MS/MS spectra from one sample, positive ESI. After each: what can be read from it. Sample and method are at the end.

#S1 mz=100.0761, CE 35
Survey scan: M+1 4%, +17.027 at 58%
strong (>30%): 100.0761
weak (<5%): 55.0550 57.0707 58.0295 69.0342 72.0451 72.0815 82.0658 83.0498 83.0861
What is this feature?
Neutral losses: NH3 to 83.0498, H2O to 82.0658, C2H4 to 72.0451, CH5N to 69.0342. Main product ions: 83.0498 C5H7O+, 82.0658 C5H8N+. Likely formula C5H9NO ([M+H]+, ion C5H10NO+). Confidence 0.87. Retention time: 2.2 min.
Ranked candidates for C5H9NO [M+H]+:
Butyl isocyanate, CCCCN=C=O, p=16%
4-ethylazetidin-2-one, CCC1CC(=O)N1, p=7%
not listed, p=77%

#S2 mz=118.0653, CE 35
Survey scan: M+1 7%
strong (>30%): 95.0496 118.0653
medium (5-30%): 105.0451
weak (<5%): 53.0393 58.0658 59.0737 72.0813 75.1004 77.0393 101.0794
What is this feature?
Peaks explained: 77.0393 C6H5+, 53.0393 C4H5+. Best ion formula, uncertain: C8H8N+. Retention time: 2.2 min.

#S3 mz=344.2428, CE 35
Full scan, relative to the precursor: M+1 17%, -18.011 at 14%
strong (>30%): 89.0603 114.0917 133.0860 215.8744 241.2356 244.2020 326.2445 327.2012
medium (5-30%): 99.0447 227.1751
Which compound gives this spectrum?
Composition C18H34NO5+; not identified further. A better scan would help confirm this. Retention time: 2.3 min.

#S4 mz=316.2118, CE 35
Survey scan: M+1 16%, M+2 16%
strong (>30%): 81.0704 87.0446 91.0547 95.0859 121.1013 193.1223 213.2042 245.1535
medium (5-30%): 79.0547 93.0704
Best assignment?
Best ion formula, uncertain: C16H30NO5+. Confidence 0.83. Retention time: 2.3 min.

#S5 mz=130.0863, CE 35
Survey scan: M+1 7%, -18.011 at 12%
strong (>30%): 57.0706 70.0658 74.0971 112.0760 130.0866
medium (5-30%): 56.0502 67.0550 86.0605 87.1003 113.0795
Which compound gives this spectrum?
Neutral losses: H2O to 112.0760, C2H4O2 to 70.0658. Fragments: 112.0760 C6H10NO+, 74.0971 C4H12N+, 70.0658 C4H8N+, 67.0550 C5H7+, 57.0706 C4H9+, 56.0502 C3H6N+. Likely formula C6H11NO2 ([M+H]+, ion C6H12NO2+). Confidence 0.85. Retention time: 2.3 min.
Ranked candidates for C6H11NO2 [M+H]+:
2-iminohexanoic acid, CCCCC(=N)C(=O)O, p=7%
2-imino-3-methylpentanoic acid, CCC(C)C(=N)C(=O)O, p=7%
N-(2-methylpropyl)-2-oxoacetamide, CC(C)CNC(=O)C=O, p=6%
not listed, p=80%

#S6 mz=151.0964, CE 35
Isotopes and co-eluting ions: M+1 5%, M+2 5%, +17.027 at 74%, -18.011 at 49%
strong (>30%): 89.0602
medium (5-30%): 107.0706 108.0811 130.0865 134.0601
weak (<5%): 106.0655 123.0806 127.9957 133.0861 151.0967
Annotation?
Assigned ions: 107.0706 C4H11O3+, 89.0602 C4H9O2+. [M+H]+ of C6H14O4, probably Triethylene glycol, OCCOCCOCCO. Likely class: Organooxygen compounds. Confidence 0.76. Retention time: 2.3 min.
Ranked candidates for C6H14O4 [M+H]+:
Triethylene glycol, OCCOCCOCCO, p=76%
not listed, p=24%

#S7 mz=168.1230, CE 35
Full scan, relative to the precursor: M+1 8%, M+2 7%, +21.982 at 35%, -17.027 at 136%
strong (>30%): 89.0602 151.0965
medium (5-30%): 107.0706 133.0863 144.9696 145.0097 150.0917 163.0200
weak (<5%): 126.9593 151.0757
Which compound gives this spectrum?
Neutral losses: NH3 to 151.0965. [M+NH4]+ of C6H14O4, probably Triethylene glycol, OCCOCCOCCO. Likely class: Organooxygen compounds. A better scan would help confirm this. Confidence 0.70. Retention time: 2.3 min.
Ranked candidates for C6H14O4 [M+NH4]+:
Triethylene glycol, OCCOCCOCCO, p=70%
not listed, p=30%

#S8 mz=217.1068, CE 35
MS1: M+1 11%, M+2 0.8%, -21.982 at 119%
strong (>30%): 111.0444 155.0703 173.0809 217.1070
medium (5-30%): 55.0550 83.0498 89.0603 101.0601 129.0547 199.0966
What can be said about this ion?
Neutral losses: H2O to 199.0966. Peaks explained: 173.0809 C8H13O4+, 155.0703 C8H11O3+. Tentatively Lactone G (AA-DEG), O=C1CCCCC(=O)OCCOCCO1 (C10H16O5, [M+H]+). Confidence 0.62. Retention time: 2.4 min.
Ranked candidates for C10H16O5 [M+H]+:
Lactone G (AA-DEG), O=C1CCCCC(=O)OCCOCCO1, p=62%
not listed, p=38%

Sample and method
Mass spectrometer: Q Exactive
Preparation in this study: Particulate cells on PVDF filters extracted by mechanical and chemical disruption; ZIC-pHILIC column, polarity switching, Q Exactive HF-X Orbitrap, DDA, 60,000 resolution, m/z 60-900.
Run type: pooled QC
Method: HILIC positive mode DDA
Run details: chromatography: HILIC; SeQuant ZIC- pHILIC (150 x 2.1mm,5um); material: Marine particulate matter
Dataset: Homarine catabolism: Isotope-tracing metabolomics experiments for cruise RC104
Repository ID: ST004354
